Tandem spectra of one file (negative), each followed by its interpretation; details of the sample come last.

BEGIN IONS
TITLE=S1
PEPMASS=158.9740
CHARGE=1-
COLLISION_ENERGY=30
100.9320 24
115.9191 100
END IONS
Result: Reads as inorganic or metal-containing ion. (p = 0.80). RT 654 s.

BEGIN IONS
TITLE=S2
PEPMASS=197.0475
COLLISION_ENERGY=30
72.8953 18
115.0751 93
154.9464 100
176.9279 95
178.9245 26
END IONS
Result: Reads as inorganic or metal-containing ion. This scan alone may not settle the call. (p = 0.78). RT 654 s.

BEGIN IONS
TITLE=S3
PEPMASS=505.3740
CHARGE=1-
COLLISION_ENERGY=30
176.9864 14
203.0734 7
258.9899 9
331.2659 9
445.3511 100 C25H49O6- (C2H4O2 lost)
END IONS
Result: Best ion formula, uncertain: C27H53O8-. This scan alone may not settle the call. (p = 0.89). RT 661 s.

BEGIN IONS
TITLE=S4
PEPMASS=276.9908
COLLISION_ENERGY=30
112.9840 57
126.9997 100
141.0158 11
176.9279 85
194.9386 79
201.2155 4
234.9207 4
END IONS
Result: Reads as inorganic or metal-containing ion. (p = 0.80). RT 660 s.

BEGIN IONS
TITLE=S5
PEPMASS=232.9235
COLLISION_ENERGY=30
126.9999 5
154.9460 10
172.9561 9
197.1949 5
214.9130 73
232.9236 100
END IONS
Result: Reads as inorganic or metal-containing ion. (p = 0.80). RT 659 s.

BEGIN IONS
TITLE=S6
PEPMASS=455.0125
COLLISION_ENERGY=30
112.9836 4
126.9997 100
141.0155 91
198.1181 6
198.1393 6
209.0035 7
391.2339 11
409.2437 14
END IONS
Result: Likely magnesium adduct ion: MgC16H15O12S-. (p = 0.65). RT 654 s.

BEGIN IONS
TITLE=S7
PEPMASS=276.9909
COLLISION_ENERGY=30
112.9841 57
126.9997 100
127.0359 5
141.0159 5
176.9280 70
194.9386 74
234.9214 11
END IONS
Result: Reads as inorganic or metal-containing ion. (p = 0.80). RT 655 s.

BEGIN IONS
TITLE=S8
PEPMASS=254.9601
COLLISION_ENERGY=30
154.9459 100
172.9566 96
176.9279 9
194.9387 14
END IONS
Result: Reads as inorganic or metal-containing ion. (p = 0.80) The spectrum may be mixed. RT 654 s.

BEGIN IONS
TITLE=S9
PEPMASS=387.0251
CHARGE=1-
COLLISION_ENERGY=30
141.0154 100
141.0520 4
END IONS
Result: Likely salt cluster ion: C10H15O10Na4-. (p = 0.79). RT 661 s.

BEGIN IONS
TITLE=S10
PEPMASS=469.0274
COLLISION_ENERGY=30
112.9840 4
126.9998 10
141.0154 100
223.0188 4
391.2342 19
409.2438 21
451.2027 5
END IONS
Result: Likely salt cluster ion: C12H18O12Na5-. (p = 0.56). RT 659 s.

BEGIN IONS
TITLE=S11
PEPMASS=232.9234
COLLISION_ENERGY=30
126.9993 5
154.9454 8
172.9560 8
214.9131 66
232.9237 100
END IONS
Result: Reads as inorganic or metal-containing ion. (p = 0.80). RT 657 s.

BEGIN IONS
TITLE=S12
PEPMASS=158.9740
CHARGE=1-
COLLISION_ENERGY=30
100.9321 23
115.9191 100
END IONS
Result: Reads as inorganic or metal-containing ion. (p = 0.80). RT 656 s.

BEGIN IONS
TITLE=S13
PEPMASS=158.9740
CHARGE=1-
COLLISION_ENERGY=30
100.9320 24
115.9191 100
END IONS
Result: Reads as inorganic or metal-containing ion. (p = 0.80). RT 659 s.

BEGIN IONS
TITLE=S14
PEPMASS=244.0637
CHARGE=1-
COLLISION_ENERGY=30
166.0310 13
184.0422 100 C8H10NO2S- (C2H4O2 lost)
END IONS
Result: Best ion formula, uncertain: C10H14NO4S-. This scan alone may not settle the call. (p = 0.85). RT 661 s.

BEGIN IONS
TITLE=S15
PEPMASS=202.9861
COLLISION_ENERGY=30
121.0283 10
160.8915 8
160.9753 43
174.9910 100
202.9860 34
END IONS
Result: Tentative formulas, best first: C6H4ClN2O4- 0.34. Mass differences fit CO to 174.9910, C2H2O to 160.9753. RT 655 s.

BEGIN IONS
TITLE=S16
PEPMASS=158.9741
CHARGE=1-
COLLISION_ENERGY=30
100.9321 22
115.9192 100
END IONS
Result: Reads as inorganic or metal-containing ion. (p = 0.80). RT 661 s.

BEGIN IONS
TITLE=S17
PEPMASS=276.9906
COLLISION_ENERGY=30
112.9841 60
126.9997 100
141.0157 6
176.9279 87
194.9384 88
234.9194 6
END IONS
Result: Reads as inorganic or metal-containing ion. (p = 0.80). RT 657 s.

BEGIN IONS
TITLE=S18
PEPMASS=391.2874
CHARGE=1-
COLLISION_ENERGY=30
98.0096 12
203.2181 15
304.2141 17
318.7530 14
331.2668 100 C19H39O2S- (C2H4O2 lost)
END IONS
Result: Best ion formula, uncertain: C21H43O4S-. This scan alone may not settle the call. (p = 0.70). RT 660 s.
Possible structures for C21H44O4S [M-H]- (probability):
3-octadecylsulfonylpropane-1,2-diol, CCCCCCCCCCCCCCCCCCS(=O)(=O)CC(O)CO (0.14)
not listed (0.86)

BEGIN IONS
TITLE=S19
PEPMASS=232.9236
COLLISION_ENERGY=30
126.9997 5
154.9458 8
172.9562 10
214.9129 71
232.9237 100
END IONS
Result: Reads as inorganic or metal-containing ion. (p = 0.80). RT 654 s.

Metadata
Sample origin: Homo sapiens
Instrument: Thermo Q Exactive Plus Orbitrap
Preparation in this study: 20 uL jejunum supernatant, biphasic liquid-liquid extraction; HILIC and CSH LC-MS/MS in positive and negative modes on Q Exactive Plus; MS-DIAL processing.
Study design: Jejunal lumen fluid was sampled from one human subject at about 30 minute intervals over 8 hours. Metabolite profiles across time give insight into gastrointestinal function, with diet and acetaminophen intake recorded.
Method: CSH, negative mode
Material: jejunum lumen supernatant
Time: time point 12
This injection: factor: Time point 12
Dataset: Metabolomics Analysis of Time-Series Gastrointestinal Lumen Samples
